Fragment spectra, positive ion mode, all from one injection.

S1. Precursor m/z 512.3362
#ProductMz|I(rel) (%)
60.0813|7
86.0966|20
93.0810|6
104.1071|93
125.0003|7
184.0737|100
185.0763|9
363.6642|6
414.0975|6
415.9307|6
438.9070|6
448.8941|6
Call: A weak lead: LPC 16:0;O, C24H50NO8P, [M+H]+. (p = 0.98). RT = 4.3 min

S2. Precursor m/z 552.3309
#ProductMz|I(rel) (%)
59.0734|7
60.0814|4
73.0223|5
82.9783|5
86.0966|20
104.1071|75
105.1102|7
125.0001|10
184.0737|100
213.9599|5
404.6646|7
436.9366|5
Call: A weak lead: LPC 18:2;O2, C26H50NO9P, [M+H]+. (p = 0.90). RT = 4.4 min

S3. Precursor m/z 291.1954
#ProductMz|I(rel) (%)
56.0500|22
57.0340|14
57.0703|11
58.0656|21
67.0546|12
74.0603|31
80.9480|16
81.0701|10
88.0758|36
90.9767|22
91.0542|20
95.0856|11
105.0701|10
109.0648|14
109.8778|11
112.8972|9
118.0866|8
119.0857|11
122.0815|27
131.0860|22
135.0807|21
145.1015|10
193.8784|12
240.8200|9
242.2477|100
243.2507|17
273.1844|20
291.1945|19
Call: Ion formula probably C18H27O3+. RT = 4.2 min

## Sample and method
Species: Mus musculus
Acquired on: Q Exactive
Sample metadata: blank or medium control
Sample: material: feces
Project: Mono-Colonized GF Reporter Mice
